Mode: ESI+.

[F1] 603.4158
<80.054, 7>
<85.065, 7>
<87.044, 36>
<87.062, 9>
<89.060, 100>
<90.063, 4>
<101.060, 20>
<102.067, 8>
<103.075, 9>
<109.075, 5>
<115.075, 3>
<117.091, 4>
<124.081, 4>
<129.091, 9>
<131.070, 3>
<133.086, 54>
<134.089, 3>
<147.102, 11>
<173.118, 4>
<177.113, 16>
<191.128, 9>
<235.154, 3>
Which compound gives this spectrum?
By mass alone: 147.102 C7H15O3+, 133.086 C6H13O3+, 129.091 C7H13O2+, 103.075 C5H11O2+, 101.060 C5H9O2+, 89.060 C4H9O2+, 87.044 C4H7O2+, 85.065 C5H9O+. Commonly read as 133.086 (polyethylene glycol unit), 89.060 (polyethylene glycol unit), though other structures fit. No formula scored well. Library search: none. Retention 9.2 min.

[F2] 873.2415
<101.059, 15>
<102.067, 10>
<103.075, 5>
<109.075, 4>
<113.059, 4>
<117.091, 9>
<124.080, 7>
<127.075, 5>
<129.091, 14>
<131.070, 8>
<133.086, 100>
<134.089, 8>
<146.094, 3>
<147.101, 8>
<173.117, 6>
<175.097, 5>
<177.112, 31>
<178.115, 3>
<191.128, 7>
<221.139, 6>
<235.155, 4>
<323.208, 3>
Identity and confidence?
By mass alone: 173.117 C9H17O3+, 147.101 C7H15O3+, 133.086 C6H13O3+, 131.070 C6H11O3+, 129.091 C7H13O2+, 117.091 C6H13O2+, 103.075 C5H11O2+, 101.059 C5H9O2+. Commonly read as 133.086 (polyethylene glycol unit), though other structures fit. No formula scored well. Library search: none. Retention 8.7 min.

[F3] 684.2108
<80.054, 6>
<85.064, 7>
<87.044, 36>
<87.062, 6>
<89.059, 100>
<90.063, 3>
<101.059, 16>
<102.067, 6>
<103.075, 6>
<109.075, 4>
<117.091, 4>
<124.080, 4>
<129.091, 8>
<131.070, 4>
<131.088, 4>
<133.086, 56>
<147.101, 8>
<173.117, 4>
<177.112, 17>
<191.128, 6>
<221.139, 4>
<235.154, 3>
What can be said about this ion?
By mass alone: 147.101 C7H15O3+, 133.086 C6H13O3+, 129.091 C7H13O2+, 101.059 C5H9O2+, 89.059 C4H9O2+, 87.044 C4H7O2+, 85.064 C5H9O+. Commonly read as 133.086 (polyethylene glycol unit), 89.059 (polyethylene glycol unit), though other structures fit. Formula candidates: C25H38N3O19+ (score 0.25, explains 84%). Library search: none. Retention 9.2 min.

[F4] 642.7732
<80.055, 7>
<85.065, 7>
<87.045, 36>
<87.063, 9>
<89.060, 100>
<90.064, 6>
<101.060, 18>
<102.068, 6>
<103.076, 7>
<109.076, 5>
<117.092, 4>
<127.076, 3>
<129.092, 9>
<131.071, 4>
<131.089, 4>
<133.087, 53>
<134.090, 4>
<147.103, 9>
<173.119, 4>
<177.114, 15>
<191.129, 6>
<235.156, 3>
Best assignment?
By mass alone: 109.076 C6H9N2+, 103.076 C5H11O2+, 101.060 C5H9O2+, 89.060 C4H9O2+, 87.045 C4H7O2+, 85.065 C5H9O+. Commonly read as 89.060 (polyethylene glycol unit), though other structures fit. No formula scored well. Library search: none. Retention 9.0 min.

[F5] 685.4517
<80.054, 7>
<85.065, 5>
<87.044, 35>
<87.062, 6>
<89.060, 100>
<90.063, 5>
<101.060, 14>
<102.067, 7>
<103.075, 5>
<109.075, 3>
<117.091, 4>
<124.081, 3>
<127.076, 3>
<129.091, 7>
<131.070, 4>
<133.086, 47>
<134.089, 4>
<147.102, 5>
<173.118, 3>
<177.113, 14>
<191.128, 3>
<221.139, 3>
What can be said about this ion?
By mass alone: 147.102 C7H15O3+, 133.086 C6H13O3+, 129.091 C7H13O2+, 103.075 C5H11O2+, 101.060 C5H9O2+, 89.060 C4H9O2+, 87.044 C4H7O2+, 85.065 C5H9O+. Commonly read as 133.086 (polyethylene glycol unit), 89.060 (polyethylene glycol unit), though other structures fit. Formula candidates: C37H65O11+ (score 0.27, explains 80%). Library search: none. Retention 8.8 min.

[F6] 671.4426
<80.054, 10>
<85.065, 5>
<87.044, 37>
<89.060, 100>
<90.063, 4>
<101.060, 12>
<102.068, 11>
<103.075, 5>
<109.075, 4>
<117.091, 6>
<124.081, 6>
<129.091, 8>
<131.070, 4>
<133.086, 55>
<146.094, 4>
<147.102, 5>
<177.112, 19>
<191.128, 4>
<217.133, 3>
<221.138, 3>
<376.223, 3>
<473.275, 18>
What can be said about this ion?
By mass alone: 133.086 C6H13O3+, 129.091 C7H13O2+, 117.091 C6H13O2+, 101.060 C5H9O2+, 89.060 C4H9O2+, 87.044 C4H7O2+, 85.065 C5H9O+. Commonly read as 133.086 (polyethylene glycol unit), 89.060 (polyethylene glycol unit), though other structures fit. No formula scored well. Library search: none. Retention 8.7 min.

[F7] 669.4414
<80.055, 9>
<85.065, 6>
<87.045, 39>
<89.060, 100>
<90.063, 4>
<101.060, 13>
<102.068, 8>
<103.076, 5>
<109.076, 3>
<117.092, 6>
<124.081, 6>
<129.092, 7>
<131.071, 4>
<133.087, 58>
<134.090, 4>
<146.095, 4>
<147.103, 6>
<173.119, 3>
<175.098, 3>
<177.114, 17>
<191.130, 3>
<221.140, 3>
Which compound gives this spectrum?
By mass alone: 101.060 C5H9O2+, 89.060 C4H9O2+, 87.045 C4H7O2+, 85.065 C5H9O+. Commonly read as 89.060 (polyethylene glycol unit), though other structures fit. No formula scored well. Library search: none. Retention 8.8 min.

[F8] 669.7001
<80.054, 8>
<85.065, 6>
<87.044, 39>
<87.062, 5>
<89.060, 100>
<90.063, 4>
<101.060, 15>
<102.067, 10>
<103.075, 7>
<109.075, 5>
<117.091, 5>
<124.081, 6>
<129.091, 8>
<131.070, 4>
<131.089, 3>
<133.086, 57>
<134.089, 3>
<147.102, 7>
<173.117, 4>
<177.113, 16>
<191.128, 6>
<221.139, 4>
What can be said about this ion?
By mass alone: 147.102 C7H15O3+, 133.086 C6H13O3+, 129.091 C7H13O2+, 103.075 C5H11O2+, 101.060 C5H9O2+, 89.060 C4H9O2+, 87.044 C4H7O2+, 85.065 C5H9O+. Commonly read as 133.086 (polyethylene glycol unit), 89.060 (polyethylene glycol unit), though other structures fit. No formula scored well. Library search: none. Retention 9.1 min.

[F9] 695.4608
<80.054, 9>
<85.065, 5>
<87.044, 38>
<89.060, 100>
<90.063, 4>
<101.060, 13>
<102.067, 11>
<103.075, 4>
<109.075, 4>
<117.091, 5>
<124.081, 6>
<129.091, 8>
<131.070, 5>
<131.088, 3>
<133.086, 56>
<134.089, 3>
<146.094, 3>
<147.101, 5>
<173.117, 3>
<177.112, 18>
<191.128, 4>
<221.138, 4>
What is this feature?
By mass alone: 147.101 C7H15O3+, 133.086 C6H13O3+, 129.091 C7H13O2+, 117.091 C6H13O2+, 101.060 C5H9O2+, 89.060 C4H9O2+, 87.044 C4H7O2+, 85.065 C5H9O+. Commonly read as 133.086 (polyethylene glycol unit), 89.060 (polyethylene glycol unit), though other structures fit. Formula candidates: C34H68N2O10P+ (score 0.28, explains 83%); C36H63N4O9+ (score 0.18, explains 83%). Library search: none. Retention 8.8 min.

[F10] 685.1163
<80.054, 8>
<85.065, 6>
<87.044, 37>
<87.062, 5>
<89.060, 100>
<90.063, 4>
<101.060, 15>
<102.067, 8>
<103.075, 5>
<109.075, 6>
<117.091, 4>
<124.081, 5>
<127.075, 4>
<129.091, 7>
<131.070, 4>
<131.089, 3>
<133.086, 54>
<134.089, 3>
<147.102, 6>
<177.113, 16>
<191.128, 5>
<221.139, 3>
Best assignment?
By mass alone: 147.102 C7H15O3+, 133.086 C6H13O3+, 129.091 C7H13O2+, 109.075 C6H9N2+, 101.060 C5H9O2+, 89.060 C4H9O2+, 87.044 C4H7O2+, 85.065 C5H9O+. Commonly read as 133.086 (polyethylene glycol unit), 89.060 (polyethylene glycol unit), though other structures fit. Formula candidates: C30H25N2O17+ (score 0.20, explains 83%). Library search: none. Retention 8.8 min.

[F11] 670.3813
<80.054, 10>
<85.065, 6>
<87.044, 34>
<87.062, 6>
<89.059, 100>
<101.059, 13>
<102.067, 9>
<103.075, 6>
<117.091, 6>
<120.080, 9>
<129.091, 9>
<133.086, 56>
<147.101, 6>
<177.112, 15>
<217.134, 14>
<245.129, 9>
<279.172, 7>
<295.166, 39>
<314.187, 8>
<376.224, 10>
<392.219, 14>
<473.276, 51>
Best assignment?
Ion C35H52N5O8+, likely [M+H]+ of C35H51N5O8; structure open. Class: Polypeptides. This scan alone may not settle the call. Confidence 0.86. Retention 8.8 min.

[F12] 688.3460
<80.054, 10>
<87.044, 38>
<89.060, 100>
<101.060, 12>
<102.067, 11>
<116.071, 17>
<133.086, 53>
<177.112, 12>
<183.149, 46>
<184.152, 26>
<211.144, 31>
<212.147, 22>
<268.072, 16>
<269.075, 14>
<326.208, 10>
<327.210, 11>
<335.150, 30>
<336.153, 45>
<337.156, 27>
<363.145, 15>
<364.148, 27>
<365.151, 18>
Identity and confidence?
By mass alone: 133.086 C6H13O3+, 116.071 C5H10NO2+, 101.060 C5H9O2+, 89.060 C4H9O2+, 87.044 C4H7O2+. Commonly read as 133.086 (polyethylene glycol unit), 89.060 (polyethylene glycol unit), though other structures fit. No formula scored well. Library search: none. Retention 8.7 min.

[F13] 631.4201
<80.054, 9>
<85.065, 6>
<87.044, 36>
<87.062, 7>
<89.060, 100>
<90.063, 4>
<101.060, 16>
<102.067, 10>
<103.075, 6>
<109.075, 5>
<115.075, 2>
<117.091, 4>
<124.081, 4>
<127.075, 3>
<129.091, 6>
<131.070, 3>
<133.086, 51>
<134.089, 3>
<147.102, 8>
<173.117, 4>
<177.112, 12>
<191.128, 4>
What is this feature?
By mass alone: 147.102 C7H15O3+, 133.086 C6H13O3+, 129.091 C7H13O2+, 103.075 C5H11O2+, 101.060 C5H9O2+, 89.060 C4H9O2+, 87.044 C4H7O2+, 85.065 C5H9O+. Commonly read as 133.086 (polyethylene glycol unit), 89.060 (polyethylene glycol unit), though other structures fit. Formula candidates: C37H59O8+ (score 0.31, explains 82%). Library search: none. Retention 9.0 min.

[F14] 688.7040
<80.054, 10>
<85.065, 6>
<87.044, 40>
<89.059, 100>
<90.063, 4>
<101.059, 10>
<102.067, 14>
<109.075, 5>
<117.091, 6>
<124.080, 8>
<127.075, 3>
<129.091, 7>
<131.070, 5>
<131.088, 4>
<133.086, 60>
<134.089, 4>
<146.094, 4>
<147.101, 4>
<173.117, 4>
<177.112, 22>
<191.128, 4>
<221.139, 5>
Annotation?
By mass alone: 133.086 C6H13O3+, 129.091 C7H13O2+, 117.091 C6H13O2+, 101.059 C5H9O2+, 89.059 C4H9O2+, 87.044 C4H7O2+, 85.065 C5H9O+. Commonly read as 133.086 (polyethylene glycol unit), 89.059 (polyethylene glycol unit), though other structures fit. No formula scored well. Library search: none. Retention 8.5 min.

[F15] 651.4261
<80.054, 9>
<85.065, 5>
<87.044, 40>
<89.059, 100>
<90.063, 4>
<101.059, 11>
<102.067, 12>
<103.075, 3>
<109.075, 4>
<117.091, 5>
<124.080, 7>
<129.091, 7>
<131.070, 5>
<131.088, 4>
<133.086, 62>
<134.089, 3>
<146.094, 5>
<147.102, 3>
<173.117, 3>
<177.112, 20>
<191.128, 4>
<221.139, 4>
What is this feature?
By mass alone: 133.086 C6H13O3+, 129.091 C7H13O2+, 101.059 C5H9O2+, 89.059 C4H9O2+, 87.044 C4H7O2+, 85.065 C5H9O+. Commonly read as 133.086 (polyethylene glycol unit), 89.059 (polyethylene glycol unit), though other structures fit. No formula scored well. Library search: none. Retention 8.5 min.

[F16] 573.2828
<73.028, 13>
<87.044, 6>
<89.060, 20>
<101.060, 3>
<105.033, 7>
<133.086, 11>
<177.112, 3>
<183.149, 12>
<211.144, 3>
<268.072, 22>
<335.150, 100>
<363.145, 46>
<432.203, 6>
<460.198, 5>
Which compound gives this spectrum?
By mass alone: 133.086 C6H13O3+, 89.060 C4H9O2+, 87.044 C4H7O2+, 73.028 C3H5O2+. Commonly read as 89.060 (polyethylene glycol unit), though other structures fit. No formula scored well. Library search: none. Retention 8.7 min.

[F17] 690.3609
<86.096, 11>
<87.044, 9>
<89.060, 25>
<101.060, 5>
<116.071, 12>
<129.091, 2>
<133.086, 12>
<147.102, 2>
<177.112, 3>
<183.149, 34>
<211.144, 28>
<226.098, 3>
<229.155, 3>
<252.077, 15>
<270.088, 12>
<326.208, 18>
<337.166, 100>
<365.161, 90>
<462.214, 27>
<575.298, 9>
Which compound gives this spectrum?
By mass alone: 133.086 C6H13O3+, 116.071 C5H10NO2+, 89.060 C4H9O2+, 87.044 C4H7O2+, 86.096 C5H12N+. Commonly read as 89.060 (polyethylene glycol unit), though other structures fit. Formula candidates: C35H52N3O11+ (score 0.13, explains 100%). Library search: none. Retention 9.2 min.

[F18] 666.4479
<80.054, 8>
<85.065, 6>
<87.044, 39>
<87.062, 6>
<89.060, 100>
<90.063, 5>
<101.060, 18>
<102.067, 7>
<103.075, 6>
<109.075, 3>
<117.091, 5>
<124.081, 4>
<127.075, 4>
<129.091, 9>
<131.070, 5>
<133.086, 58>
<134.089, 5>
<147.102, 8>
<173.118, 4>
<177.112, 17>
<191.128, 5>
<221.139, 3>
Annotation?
By mass alone: 147.102 C7H15O3+, 133.086 C6H13O3+, 129.091 C7H13O2+, 103.075 C5H11O2+, 101.060 C5H9O2+, 89.060 C4H9O2+, 87.044 C4H7O2+, 85.065 C5H9O+. Commonly read as 133.086 (polyethylene glycol unit), 89.060 (polyethylene glycol unit), though other structures fit. No formula scored well. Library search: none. Retention 9.0 min.

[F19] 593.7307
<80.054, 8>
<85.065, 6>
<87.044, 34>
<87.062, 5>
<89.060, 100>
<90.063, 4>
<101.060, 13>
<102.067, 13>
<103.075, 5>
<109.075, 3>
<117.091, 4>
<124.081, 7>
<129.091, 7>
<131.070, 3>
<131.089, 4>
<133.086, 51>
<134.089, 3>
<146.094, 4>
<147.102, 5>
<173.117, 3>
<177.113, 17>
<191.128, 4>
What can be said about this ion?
By mass alone: 133.086 C6H13O3+, 129.091 C7H13O2+, 103.075 C5H11O2+, 101.060 C5H9O2+, 89.060 C4H9O2+, 87.044 C4H7O2+, 85.065 C5H9O+. Commonly read as 133.086 (polyethylene glycol unit), 89.060 (polyethylene glycol unit), though other structures fit. No formula scored well. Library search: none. Retention 8.5 min.

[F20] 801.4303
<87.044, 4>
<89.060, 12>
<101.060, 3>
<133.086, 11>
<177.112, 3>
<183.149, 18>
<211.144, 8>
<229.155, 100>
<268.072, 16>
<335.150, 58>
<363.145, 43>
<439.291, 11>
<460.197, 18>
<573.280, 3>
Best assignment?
By mass alone: 133.086 C6H13O3+, 89.060 C4H9O2+. No formula scored well. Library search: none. Retention 9.1 min.

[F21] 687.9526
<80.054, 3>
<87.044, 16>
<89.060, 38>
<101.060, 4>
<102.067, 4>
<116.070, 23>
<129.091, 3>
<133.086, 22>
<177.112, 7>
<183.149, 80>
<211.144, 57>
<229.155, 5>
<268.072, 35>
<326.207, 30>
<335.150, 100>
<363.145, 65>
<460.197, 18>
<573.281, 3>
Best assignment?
By mass alone: 133.086 C6H13O3+, 116.070 C5H10NO2+, 89.060 C4H9O2+, 87.044 C4H7O2+. Commonly read as 133.086 (polyethylene glycol unit), 89.060 (polyethylene glycol unit), though other structures fit. No formula scored well. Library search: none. Retention 8.7 min.

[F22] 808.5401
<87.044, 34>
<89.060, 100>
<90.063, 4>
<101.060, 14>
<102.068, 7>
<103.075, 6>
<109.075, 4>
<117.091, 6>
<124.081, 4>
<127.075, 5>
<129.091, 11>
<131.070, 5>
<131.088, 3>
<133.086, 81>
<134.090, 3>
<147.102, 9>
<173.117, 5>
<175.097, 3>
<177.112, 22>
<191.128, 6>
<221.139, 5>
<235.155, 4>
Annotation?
By mass alone: 147.102 C7H15O3+, 133.086 C6H13O3+, 129.091 C7H13O2+, 117.091 C6H13O2+, 103.075 C5H11O2+, 101.060 C5H9O2+, 89.060 C4H9O2+, 87.044 C4H7O2+. Commonly read as 133.086 (polyethylene glycol unit), 89.060 (polyethylene glycol unit), though other structures fit. No formula scored well. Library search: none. Retention 8.7 min.

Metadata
Sample origin: Escherichia coli
Acquired on: Orbitrap ID-X
Sample metadata: method: Orbitrap ID-X LC-MS/MS; medium: LB; extract: XAD resin
Data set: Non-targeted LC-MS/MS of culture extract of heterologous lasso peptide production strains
